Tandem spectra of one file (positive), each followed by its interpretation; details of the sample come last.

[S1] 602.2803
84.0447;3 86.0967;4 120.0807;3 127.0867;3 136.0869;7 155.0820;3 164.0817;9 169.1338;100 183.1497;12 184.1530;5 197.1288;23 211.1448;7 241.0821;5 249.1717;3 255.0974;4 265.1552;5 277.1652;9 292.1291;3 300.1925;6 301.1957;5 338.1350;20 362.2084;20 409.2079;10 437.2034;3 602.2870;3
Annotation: Ion C29H40N5O9+, likely [M+H]+ of C29H39N5O9; structure open. A better scan would help confirm this. Confidence 0.78. Retention time: 162 s.
Annotated peaks: 602.2870: precursor; 409.2079: C19H29N4O6+; 362.2084: C19H28N3O4+; 338.1350: C15H20N3O6+; 301.1957: C23H25+; 300.1925: C14H26N3O4+; 265.1552: C14H21N2O3+; 241.0821: C10H13N2O5+; 211.1448: C11H19N2O2+; 197.1288: C10H17N2O2+; 183.1497: C10H19N2O+; 169.1338: C9H17N2O+; 164.0817: C8H10N3O+; 136.0869: C7H10N3+
Structure candidates for C29H39N5O9 [M+H]+, most likely first: CC(C)C(NC(=O)C1CCCN1C(=O)C(CCC(=O)O)NC(=O)C1CCC(=O)N1)C(=O)NC(Cc1ccccc1)C(=O)O (in silico): 14%; none of these: 86%

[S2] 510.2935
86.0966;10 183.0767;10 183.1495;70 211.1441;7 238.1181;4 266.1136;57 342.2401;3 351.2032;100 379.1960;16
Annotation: Tentative composition C24H40N5O7+. Confidence 0.66. Retention time: 162 s.
Annotated peaks: 379.1960: C18H27N4O5+; 351.2032: C17H27N4O4+; 266.1136: C12H16N3O4+; 211.1441: C11H19N2O2+; 183.1495: C10H19N2O+; 183.0767: C8H11N2O3+; 86.0966: C5H12N+

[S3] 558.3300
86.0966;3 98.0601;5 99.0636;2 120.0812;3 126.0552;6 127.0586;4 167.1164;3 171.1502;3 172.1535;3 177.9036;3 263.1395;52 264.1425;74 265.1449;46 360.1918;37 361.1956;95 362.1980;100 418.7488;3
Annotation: [M+H]+ of C29H43N5O6; a weak lead is CC(C)C(N)C(=O)NC(C(=O)N1CCCC1C(=O)N1CCCC1C(=O)NC(Cc1ccccc1)C(=O)O)C(C)C or something close to it. Likely class: Polypeptides. Confidence 0.64. Retention time: 163 s.
Annotated peaks: 362.1980: C20H28NO5+; 361.1956: C14H27N5O6+•; 360.1918: C19H26N3O4+; 263.1395: C14H19N2O3+; 126.0552: C6H8NO2+; 98.0601: C5H8NO+
Structure candidates for C29H43N5O6 [M+H]+, most likely first: CC(C)C(N)C(=O)NC(C(=O)N1CCCC1C(=O)N1CCCC1C(=O)NC(Cc1ccccc1)C(=O)O)C(C)C: 64%; none of these: 36%

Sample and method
The study covers: Pseudomonas, Bacillus
Instrument: Q Exactive
Time: 72 hours
Study: Pseud Bac timecourse
Accession: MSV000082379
